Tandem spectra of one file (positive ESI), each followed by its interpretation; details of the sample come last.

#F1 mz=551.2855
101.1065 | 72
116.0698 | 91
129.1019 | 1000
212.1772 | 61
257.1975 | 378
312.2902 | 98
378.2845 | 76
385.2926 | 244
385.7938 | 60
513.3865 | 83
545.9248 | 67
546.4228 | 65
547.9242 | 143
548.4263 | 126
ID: Low-mass fragments fit 116.0698 C5H10NO2+, 101.1065 C5H13N2+. No formula scored well. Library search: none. Retention 6.1 min.

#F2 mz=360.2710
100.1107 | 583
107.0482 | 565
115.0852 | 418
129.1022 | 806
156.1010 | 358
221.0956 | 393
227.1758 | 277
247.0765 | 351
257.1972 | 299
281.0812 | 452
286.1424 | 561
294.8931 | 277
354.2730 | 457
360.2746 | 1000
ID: Low-mass fragments fit 115.0852 C5H11N2O+, 100.1107 C6H14N+. No formula scored well. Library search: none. Retention 6.0 min.

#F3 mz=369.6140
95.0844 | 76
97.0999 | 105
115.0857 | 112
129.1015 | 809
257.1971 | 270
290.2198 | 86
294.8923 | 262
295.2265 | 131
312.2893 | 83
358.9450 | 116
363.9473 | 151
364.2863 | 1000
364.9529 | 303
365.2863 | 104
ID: Low-mass fragments fit 115.0857 C5H11N2O+, 97.0999 C7H13+. No formula scored well. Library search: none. Retention 6.0 min.

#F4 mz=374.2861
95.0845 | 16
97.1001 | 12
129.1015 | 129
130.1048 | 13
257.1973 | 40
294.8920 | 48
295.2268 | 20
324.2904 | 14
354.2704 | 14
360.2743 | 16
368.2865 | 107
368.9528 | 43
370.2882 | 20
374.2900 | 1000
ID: Low-mass fragments fit 97.1001 C7H13+. No formula scored well. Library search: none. Retention 6.0 min.

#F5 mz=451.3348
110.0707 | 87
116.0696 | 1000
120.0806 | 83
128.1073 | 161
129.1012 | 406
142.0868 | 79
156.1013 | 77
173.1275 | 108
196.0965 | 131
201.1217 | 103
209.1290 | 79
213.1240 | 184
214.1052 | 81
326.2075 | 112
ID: Low-mass fragments fit 120.0806 C8H10N+, 116.0696 C5H10NO2+. No formula scored well. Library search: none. Retention 5.9 min.

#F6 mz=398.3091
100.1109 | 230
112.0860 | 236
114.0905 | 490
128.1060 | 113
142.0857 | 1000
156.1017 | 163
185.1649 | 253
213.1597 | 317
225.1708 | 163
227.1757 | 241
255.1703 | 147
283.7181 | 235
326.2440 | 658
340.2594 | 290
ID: Low-mass fragments fit 100.1109 C6H14N+. No formula scored well. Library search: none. Retention 6.0 min.

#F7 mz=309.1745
95.0843 | 205
115.0860 | 154 [C5H11N2O+]
116.0692 | 137 [C5H10NO2+]
120.0430 | 109
120.0805 | 331 [C8H10N+]
129.1016 | 1000
130.0648 | 201 [C9H8N+]
130.0852 | 127 [C6H12NO2+]
139.0856 | 116 [C7H11N2O+]
165.1015 | 245 [C9H13N2O+]
172.1104 | 113
196.0932 | 593 [C8H15NNaO3+]
307.1626 | 125
309.1787 | 399 [C14H26N2NaO4+ (precursor)]
ID: Likely formula C14H26N2O4 ([M+Na]+, ion C14H26N2NaO4+). This scan alone may not settle the call. Retention 5.9 min.

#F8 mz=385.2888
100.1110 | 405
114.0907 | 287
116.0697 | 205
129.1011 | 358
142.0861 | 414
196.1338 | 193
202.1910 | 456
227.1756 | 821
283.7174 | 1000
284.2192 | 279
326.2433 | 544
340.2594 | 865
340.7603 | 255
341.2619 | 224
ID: Low-mass fragments fit 116.0697 C5H10NO2+, 100.1110 C6H14N+. No formula scored well. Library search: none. Retention 6.0 min.

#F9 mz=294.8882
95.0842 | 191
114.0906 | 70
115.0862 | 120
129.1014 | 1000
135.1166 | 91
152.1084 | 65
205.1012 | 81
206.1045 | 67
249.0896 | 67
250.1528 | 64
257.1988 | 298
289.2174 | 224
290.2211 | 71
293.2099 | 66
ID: No formula scored well. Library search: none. Retention 6.1 min.

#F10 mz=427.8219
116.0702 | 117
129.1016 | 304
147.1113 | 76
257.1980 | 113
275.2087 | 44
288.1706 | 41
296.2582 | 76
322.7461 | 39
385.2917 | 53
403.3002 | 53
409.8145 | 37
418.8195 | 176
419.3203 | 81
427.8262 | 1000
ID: Precursor loses H2O to 409.8145. Low-mass fragments fit 116.0702 C5H10NO2+. No formula scored well. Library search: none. Retention 5.9 min.

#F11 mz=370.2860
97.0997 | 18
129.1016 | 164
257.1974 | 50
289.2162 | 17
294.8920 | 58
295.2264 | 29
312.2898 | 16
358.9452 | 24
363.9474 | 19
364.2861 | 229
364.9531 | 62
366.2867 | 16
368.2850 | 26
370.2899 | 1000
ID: Low-mass fragments fit 97.0997 C7H13+. No formula scored well. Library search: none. Retention 6.1 min.

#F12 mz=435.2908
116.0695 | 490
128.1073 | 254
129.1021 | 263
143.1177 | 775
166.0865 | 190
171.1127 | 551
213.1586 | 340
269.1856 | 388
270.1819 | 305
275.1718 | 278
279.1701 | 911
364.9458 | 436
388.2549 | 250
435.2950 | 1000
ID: Low-mass fragments fit 116.0695 C5H10NO2+. No formula scored well. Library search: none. Retention 5.9 min.

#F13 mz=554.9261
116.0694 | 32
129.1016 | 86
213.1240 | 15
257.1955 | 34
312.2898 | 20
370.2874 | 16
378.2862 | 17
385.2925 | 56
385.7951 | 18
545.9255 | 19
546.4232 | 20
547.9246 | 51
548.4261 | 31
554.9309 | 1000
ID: Low-mass fragments fit 116.0694 C5H10NO2+. No formula scored well. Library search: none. Retention 6.1 min.

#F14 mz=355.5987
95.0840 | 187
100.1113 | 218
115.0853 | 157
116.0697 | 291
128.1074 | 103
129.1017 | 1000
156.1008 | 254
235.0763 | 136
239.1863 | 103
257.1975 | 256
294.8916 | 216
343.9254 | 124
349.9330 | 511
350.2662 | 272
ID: Low-mass fragments fit 116.0697 C5H10NO2+, 115.0853 C5H11N2O+, 100.1113 C6H14N+. No formula scored well. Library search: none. Retention 6.0 min.

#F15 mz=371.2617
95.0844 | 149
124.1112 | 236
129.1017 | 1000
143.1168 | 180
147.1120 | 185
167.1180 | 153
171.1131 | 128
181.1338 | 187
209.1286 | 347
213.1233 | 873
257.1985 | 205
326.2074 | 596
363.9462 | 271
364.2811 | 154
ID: Precursor loses C2H7N to 326.2074. Ranked ion formulas (unconfirmed): C18H35N4O4+, score 0.18. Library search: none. Retention 5.9 min.

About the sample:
Species: Photorhabdus or Xenorhabdus
Acquired on: impact
Study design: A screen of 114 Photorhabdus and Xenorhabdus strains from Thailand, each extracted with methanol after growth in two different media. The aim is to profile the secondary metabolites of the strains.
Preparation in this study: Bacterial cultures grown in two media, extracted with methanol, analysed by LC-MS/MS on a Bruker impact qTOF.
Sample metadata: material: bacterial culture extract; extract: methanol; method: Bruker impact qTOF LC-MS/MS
Dataset: PhotoXeno Thai screen
